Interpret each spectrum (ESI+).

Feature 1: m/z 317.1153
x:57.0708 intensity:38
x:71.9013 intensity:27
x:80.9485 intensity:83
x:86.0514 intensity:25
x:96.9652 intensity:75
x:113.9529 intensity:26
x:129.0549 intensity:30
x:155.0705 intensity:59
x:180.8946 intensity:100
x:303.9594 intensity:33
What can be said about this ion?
Ion formula C16H22KO4+; adduct and structure open. Another ion of the same compound would help confirm this. tR 107 s. Energy setting: 27.5.

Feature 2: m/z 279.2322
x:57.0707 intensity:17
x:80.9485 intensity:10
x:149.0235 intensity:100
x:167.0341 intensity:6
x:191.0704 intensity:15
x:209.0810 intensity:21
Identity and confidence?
Ion formula C18H31O2+; adduct and structure open. A better scan would help confirm this. Some main peaks are unassigned, so the spectrum may be mixed. The spectrum may be mixed. tR 108 s. Energy setting: 27.5.

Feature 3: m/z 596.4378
x:57.0707 intensity:4 id:C4H9+
x:69.0707 intensity:6 id:C5H9+
x:83.0862 intensity:16 id:C6H11+
x:89.0603 intensity:54 id:C4H9O2+
x:93.0705 intensity:6 id:C7H9+
x:95.0861 intensity:8 id:C7H11+
x:107.0707 intensity:5 id:C4H11O3+
x:107.0859 intensity:20 id:C8H11+
x:109.1016 intensity:9 id:C8H13+
x:121.1015 intensity:22
x:133.0862 intensity:52 id:C6H13O3+
x:135.1170 intensity:100
x:149.1174 intensity:9
x:149.1326 intensity:11
x:151.0968 intensity:6 id:C6H15O4+
x:153.1278 intensity:5 id:C10H17O+
x:177.1123 intensity:13 id:C8H17O4+
x:191.1797 intensity:21 id:C14H23+
x:195.1229 intensity:11 id:C8H19O5+
x:239.1489 intensity:17 id:C10H23O6+
x:283.1752 intensity:8 id:C12H27O7+
Identity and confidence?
Ion formula probably C30H62NO10+. tR 108 s. Energy setting: 27.5.

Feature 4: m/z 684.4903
x:57.0707 intensity:4 id:C4H9+
x:69.0707 intensity:7 id:C5H9+
x:83.0862 intensity:14 id:C6H11+
x:89.0603 intensity:52 id:C4H9O2+
x:93.0704 intensity:7 id:C7H9+
x:95.0861 intensity:8 id:C7H11+
x:96.9625 intensity:6
x:97.1017 intensity:4 id:C7H13+
x:107.0707 intensity:5 id:C4H11O3+
x:107.0860 intensity:22 id:C8H11+
x:109.1016 intensity:8 id:C8H13+
x:121.1015 intensity:26
x:133.0861 intensity:55 id:C6H13O3+
x:135.1170 intensity:100
x:149.1173 intensity:10
x:149.1327 intensity:11
x:177.1124 intensity:15 id:C8H17O4+
x:191.1797 intensity:21 id:C14H23+
x:195.1232 intensity:7 id:C8H19O5+
x:239.1489 intensity:7 id:C10H23O6+
x:283.1755 intensity:6 id:C12H27O7+
Which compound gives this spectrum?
C34H70NO12+; most likely C34H66O12 as [M+NH4]+. No structure assigned. tR 109 s. Energy setting: 27.5.
Candidates for C34H66O12 [M+NH4]+, with the chance of each: CC(C)CC(C)(C#CC(C)(CC(C)C)OCCOCCOCCOCCOCCO)OCCOCCOCCOCCOCCO 35%; other 65%

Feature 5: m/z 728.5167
x:57.0707 intensity:4 id:C4H9+
x:69.0707 intensity:6 id:C5H9+
x:83.0861 intensity:12 id:C6H11+
x:89.0603 intensity:58 id:C4H9O2+
x:93.0703 intensity:7 id:C7H9+
x:95.0860 intensity:8 id:C7H11+
x:107.0707 intensity:5 id:C4H11O3+
x:107.0859 intensity:19 id:C8H11+
x:109.1015 intensity:7 id:C8H13+
x:121.1014 intensity:23
x:133.0862 intensity:61 id:C6H13O3+
x:135.1170 intensity:100
x:149.1174 intensity:10
x:149.1326 intensity:12
x:177.1122 intensity:16 id:C8H17O4+
x:191.1796 intensity:19 id:C14H23+
x:195.1229 intensity:6 id:C8H19O5+
x:239.1491 intensity:6 id:C10H23O6+
x:283.1753 intensity:7 id:C12H27O7+
Identity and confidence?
Ion formula probably C36H74NO13+. The call may need more than this one scan. tR 109 s. Energy setting: 27.5.
Candidates for C36H70O13 [M+NH4]+, with the chance of each: CCCCCCCCCC(=O)OCCOCCOCCOCCOCCOCCOCCOCCOCCOCCOC(=O)CCCCC 12%; CCCCC(CC)C(=O)OCCOCCOCCOCCOCCOCCOCCOCCOCCOCCOC(=O)C(CC)CCCC 8%; CCCCCCCC(=O)OCCOCCOCCOCCOCCOCCOCCOCCOCCOCCOC(=O)C(CC)CCCC 4%; other 76%

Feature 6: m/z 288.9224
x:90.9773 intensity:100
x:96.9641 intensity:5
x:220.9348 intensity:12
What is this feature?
Reads as inorganic or metal-containing ion. A better scan would help confirm this. tR 109 s. Energy setting: 27.5.

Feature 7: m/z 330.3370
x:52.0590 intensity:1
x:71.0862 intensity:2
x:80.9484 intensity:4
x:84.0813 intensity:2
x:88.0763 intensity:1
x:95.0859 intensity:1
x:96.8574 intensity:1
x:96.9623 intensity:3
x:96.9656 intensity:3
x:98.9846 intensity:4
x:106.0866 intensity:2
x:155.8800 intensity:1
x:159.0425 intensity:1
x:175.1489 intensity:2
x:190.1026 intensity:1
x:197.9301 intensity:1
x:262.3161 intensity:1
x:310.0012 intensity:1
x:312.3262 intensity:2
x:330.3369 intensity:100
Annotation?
Ion formula C20H44NO2+; adduct and structure open. A better scan would help confirm this. tR 110 s. Energy setting: 27.5.

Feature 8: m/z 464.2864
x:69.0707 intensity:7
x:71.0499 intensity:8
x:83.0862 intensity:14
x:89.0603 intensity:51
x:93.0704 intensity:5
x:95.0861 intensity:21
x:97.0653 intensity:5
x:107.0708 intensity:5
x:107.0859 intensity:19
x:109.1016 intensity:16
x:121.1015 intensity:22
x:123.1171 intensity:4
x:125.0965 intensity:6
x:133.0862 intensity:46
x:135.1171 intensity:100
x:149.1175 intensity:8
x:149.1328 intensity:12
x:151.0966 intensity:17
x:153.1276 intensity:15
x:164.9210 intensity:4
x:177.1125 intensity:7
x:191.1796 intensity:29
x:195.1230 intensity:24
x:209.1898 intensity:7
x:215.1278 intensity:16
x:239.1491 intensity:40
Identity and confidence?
Ranked ion formulas (unconfirmed): C22H42NO9+ 0.83. If C22H42NO9+: assigned ions: 239.1491 C10H23O6+, 215.1278 C11H19O4+, 195.1230 C8H19O5+, 191.1796 C14H23+, 177.1125 C8H17O4+, 153.1276 C10H17O+, 151.0966 C6H15O4+, 133.0862 C6H13O3+, 125.0965 C8H13O+, 109.1016 C8H13+, 107.0859 C8H11+, 107.0708 C4H11O3+, 97.0653 C6H9O+, 95.0861 C7H11+, 93.0704 C7H9+, 89.0603 C4H9O2+, 83.0862 C6H11+, 71.0499 C4H7O+, 69.0707 C5H9+. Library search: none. The spectrum may be mixed. tR 110 s. Energy setting: 27.5.

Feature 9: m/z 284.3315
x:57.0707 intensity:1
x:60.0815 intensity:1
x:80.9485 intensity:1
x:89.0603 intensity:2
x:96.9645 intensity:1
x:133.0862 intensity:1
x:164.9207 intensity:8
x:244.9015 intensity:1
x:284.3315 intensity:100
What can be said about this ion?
Ion formula C19H42N+; adduct and structure open. A better scan would help confirm this. tR 111 s. Energy setting: 27.5.

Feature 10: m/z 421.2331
x:57.0707 intensity:4 id:C4H9+
x:80.9485 intensity:11
x:83.0862 intensity:2 id:C6H11+
x:85.1018 intensity:3 id:C6H13+
x:89.0604 intensity:8 id:C4H9O2+
x:90.9772 intensity:4
x:95.0860 intensity:2 id:C7H11+
x:96.9629 intensity:3
x:96.9659 intensity:3
x:109.1017 intensity:3 id:C8H13+
x:133.0862 intensity:6 id:C6H13O3+
x:135.1169 intensity:10
x:136.1204 intensity:7
x:146.9819 intensity:40 id:C2H5NaO4P+
x:164.9207 intensity:7
x:180.8946 intensity:3
x:192.1833 intensity:4
x:195.1229 intensity:7
x:196.1264 intensity:3
x:203.0445 intensity:11 id:C6H13NaO4P+
x:207.0398 intensity:2 id:C5H13NaO5P+
x:221.0551 intensity:19 id:C6H15NaO5P+
x:284.8505 intensity:3
x:294.8786 intensity:10
x:318.8457 intensity:3
x:321.1440 intensity:56 id:C12H27NaO6P+ loss of C6H12O
x:421.2332 intensity:100 id:precursor
What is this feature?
Tentatively Tri(butoxyethyl)phosphate, CCCCOCCOP(=O)(OCCOCCCC)OCCOCCCC (C18H39O7P, [M+Na]+). tR 112 s. Energy setting: 27.5.
Candidates for C18H39O7P [M+Na]+, with the chance of each: Tri(butoxyethyl)phosphate, CCCCOCCOP(=O)(OCCOCCCC)OCCOCCCC 66%; tris[2-(2-methylpropoxy)ethyl] phosphate, CC(C)COCCOP(=O)(OCCOCC(C)C)OCCOCC(C)C 3%; other 31%

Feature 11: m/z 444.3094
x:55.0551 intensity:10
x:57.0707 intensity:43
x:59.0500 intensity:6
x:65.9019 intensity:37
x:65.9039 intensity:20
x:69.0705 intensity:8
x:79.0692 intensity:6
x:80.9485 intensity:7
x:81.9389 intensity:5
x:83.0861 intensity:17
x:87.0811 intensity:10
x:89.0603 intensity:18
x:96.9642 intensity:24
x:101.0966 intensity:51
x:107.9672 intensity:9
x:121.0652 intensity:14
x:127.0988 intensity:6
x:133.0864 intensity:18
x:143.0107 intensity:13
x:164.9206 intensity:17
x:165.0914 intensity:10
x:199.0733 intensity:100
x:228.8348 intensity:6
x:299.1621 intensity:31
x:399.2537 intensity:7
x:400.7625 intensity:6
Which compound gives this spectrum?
Small ions: 133.0864 C6H13O3+, 121.0652 C8H9O+, 101.0966 C6H13O+, 89.0603 C4H9O2+, 87.0811 C5H11O+, 83.0861 C6H11+, 69.0705 C5H9+, 59.0500 C3H7O+, 57.0707 C4H9+. Ranked ion formulas (unconfirmed): C20H47NO7P+ 0.08. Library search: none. tR 112 s. Energy setting: 27.5.

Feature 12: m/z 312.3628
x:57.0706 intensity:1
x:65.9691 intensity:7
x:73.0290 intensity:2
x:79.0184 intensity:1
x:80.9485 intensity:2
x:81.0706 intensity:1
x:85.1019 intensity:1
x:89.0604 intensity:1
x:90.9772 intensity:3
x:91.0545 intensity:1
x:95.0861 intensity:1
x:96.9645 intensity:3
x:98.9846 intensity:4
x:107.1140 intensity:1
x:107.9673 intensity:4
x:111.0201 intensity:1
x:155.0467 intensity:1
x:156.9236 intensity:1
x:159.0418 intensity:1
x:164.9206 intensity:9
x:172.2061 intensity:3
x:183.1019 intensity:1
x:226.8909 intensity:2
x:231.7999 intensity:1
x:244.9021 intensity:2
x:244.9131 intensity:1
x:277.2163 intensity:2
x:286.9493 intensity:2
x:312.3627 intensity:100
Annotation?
Small ions: 172.2061 C11H26N+, 95.0861 C7H11+, 91.0545 C7H7+, 89.0604 C4H9O2+, 85.1019 C6H13+, 81.0706 C6H9+, 79.0184 C5H3O+, 73.0290 C3H5O2+, 57.0706 C4H9+. No formula scored well. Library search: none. The spectrum may be mixed. tR 112 s. Energy setting: 27.5.

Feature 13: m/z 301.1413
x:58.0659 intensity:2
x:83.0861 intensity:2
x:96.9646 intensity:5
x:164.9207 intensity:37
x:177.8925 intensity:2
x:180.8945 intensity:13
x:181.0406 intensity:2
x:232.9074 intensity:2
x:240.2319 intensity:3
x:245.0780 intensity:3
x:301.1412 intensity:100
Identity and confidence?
Ion formula C16H22NaO4+; adduct and structure open. Another ion of the same compound would help confirm this. tR 114 s. Energy setting: 27.5.

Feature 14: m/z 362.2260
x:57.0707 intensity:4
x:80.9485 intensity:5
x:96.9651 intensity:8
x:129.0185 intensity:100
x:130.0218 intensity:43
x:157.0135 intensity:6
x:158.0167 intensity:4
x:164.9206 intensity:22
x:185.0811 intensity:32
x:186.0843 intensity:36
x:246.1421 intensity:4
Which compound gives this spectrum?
[M+H]+ of C18H32O7, probably Tributyl citrate, CCCCOC(=O)CC(O)(CC(=O)OCCCC)C(=O)OCCCC. What was isolated is the M+1 isotope of that ion. tR 114 s. Energy setting: 27.5.

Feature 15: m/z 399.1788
x:55.0551 intensity:25 id:C4H7+
x:57.0707 intensity:100 id:C4H9+
x:59.0500 intensity:10 id:C3H7O+
x:61.0656 intensity:6 id:C3H9O+
x:65.9092 intensity:8
x:69.0706 intensity:17 id:C5H9+
x:80.9485 intensity:7
x:83.0861 intensity:52 id:C6H11+
x:87.0810 intensity:27 id:C5H11O+
x:98.9846 intensity:12 id:C2H4KO2+
x:101.0966 intensity:92 id:C6H13O+
x:119.1070 intensity:14 id:C6H15O2+
x:125.0001 intensity:6 id:C4H6KO2+
x:143.0106 intensity:27 id:C4H8KO3+
x:199.0732 intensity:88 id:C8H16KO3+
x:259.1304 intensity:5
x:296.2953 intensity:8
x:299.1617 intensity:11
What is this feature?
Tentatively Tributyl citrate, CCCCOC(=O)CC(O)(CC(=O)OCCCC)C(=O)OCCCC (C18H32O7, [M+K]+). Another ion of the same compound would help confirm this. The spectrum may be mixed. tR 115 s. Energy setting: 27.5.

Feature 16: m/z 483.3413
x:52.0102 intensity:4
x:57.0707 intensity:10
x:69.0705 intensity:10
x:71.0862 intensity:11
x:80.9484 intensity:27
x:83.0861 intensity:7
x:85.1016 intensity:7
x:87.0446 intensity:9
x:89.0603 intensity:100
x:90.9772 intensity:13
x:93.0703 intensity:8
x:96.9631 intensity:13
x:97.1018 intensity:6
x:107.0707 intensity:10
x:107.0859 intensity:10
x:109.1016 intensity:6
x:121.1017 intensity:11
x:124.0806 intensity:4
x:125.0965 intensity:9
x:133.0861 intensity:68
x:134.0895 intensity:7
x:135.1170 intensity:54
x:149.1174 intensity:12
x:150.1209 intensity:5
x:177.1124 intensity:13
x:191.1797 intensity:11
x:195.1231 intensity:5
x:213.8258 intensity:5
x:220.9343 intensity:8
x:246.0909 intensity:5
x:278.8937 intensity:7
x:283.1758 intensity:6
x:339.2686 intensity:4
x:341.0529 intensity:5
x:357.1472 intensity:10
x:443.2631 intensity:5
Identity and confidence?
Small ions: 133.0861 C6H13O3+, 125.0965 C8H13O+, 109.1016 C8H13+, 107.0859 C8H11+, 107.0707 C4H11O3+, 97.1018 C7H13+, 93.0703 C7H9+, 89.0603 C4H9O2+, 87.0446 C4H7O2+, 85.1016 C6H13+, 83.0861 C6H11+, 71.0862 C5H11+, 69.0705 C5H9+, 57.0707 C4H9+. No formula scored well. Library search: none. tR 116 s. Energy setting: 27.5.

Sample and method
Organism or sample type: Homo sapiens
Instrument: Thermo Q Exactive Orbitrap
Study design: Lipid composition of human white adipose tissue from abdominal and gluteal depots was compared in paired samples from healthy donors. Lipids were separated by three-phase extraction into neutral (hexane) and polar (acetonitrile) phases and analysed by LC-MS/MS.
Sample: clinical group: healthy; material: adipose tissue; extract: hexane phase (neutral lipids); sample source: Gluteal WAT; extraction phase: HEX
Project: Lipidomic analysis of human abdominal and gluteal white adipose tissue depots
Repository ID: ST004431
